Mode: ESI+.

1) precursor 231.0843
{"MZ": [81.070,93.070,95.085,99.044,107.086,109.065,109.076,109.101,151.112,171.059,172.112,186.128,199.058,202.123,204.138,213.124,214.123,231.084], "ab": [9,7,7,7,17,9,7,26,14,14,8,14,70,25,7,6,21,999], "ann": ["C6H9+","C7H9+","C7H11+","C5H7O2+","","C7H9O+","","","","","","","C7H12NaO5+ loss of CH4O","","","","","C8H16NaO6+ (precursor)"]}
-> Tentative composition C8H16NaO6+. Retention time: 41 s.

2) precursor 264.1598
{"MZ": [144.065,160.112,176.107,190.086,190.123,200.107,202.123,204.102,204.138,218.118,220.133,222.112,228.103,228.139,232.097,246.113,246.149,264.159], "ab": [9,16,9,7,14,7,10,11,11,26,20,8,10,7,7,73,35,999], "ann": ["C6H10NO3+","C11H14N+","C11H14NO+ loss of C4H8O2","C11H12NO2+ loss of C4H10O","C12H16NO+ loss of C3H6O2","C13H14NO+ loss of C2H8O2","C13H16NO+ loss of C2H6O2","C12H14NO2+ loss of C3H8O","C13H18NO+ loss of C2H4O2","C13H16NO2+ loss of C2H6O","C13H18NO2+ loss of C2H4O","C12H16NO3+ loss of C3H6","","C15H18NO+ loss of 2 H2O","","","C15H20NO2+ loss of H2O","C15H22NO3+ (precursor)"]}
-> Composition C15H22NO3+; not identified further. Retention time: 41 s.

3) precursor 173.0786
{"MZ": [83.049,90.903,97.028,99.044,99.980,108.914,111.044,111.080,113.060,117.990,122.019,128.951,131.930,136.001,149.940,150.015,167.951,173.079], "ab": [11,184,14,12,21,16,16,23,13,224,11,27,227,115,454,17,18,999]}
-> Likely inorganic or metal-containing ion. A better scan would help confirm this. Retention time: 42 s.

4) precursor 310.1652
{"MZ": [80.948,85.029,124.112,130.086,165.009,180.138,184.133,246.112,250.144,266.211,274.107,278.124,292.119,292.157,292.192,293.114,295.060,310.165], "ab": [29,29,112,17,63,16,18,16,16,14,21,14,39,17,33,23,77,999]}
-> Tentative composition C16H24NO5+. Retention time: 43 s.

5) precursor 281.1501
{"MZ": [80.948,136.062,147.092,162.041,164.921,165.102,217.135,219.150,221.130,222.879,235.145,237.123,245.129,249.124,263.105,263.139,264.122,281.150], "ab": [13,22,39,12,237,12,10,10,9,40,13,7,197,8,24,217,10,999], "ann": ["","","C9H11N2+","","","C9H13N2O+","","C13H19N2O+ loss of CH2O3","","","C13H19N2O2+ loss of CH2O2","","C14H17N2O2+ loss of 2 H2O","","","C14H19N2O3+ loss of H2O","","C14H21N2O4+ (precursor)"]}
-> Composition C14H21N2O4+; not identified further. A better scan would help confirm this. Retention time: 43 s.

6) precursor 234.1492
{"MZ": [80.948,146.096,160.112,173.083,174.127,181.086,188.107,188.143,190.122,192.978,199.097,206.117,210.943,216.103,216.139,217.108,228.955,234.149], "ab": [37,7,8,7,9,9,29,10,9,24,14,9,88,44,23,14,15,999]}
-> Composition C14H20NO2+; not identified further. A better scan would help confirm this. Retention time: 44 s.

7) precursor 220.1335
{"MZ": [83.049,90.055,99.044,110.060,111.044,113.059,128.071,142.086,152.071,170.081,174.090,174.127,184.097,188.092,202.086,202.107,202.123,220.134], "ab": [9,9,10,9,11,9,11,8,10,14,12,15,8,10,20,13,30,999], "ann": ["C5H7O+","C3H8NO2+","C5H7O2+","C6H8NO+","C6H7O2+","C6H9O2+","C6H10NO2+ loss of C7H8","C7H12NO2+ loss of C6H6","C8H10NO2+ loss of C5H8","","C11H12NO+ loss of C2H6O","C12H16N+ loss of CH2O2","","","","","C13H16NO+ loss of H2O","C13H18NO2+ (precursor)"]}
-> Likely formula C13H17NO2 ([M+H]+, ion C13H18NO2+). Retention time: 44 s.

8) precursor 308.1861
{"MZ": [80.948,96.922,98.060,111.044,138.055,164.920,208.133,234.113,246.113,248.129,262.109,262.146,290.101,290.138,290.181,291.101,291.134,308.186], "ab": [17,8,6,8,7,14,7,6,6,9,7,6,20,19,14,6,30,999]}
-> Composition C17H26NO4+; not identified further. A better scan would help confirm this. Retention time: 44 s.

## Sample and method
Source given for the study: environmental samples
MS platform: Q Exactive
Study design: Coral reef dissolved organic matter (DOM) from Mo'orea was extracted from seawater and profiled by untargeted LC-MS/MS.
Sample metadata: material: seawater DOM (PPL extract); setting: coral reef, Mo'orea; method: Q Exactive LC-MS/MS, PPL extract
Dataset: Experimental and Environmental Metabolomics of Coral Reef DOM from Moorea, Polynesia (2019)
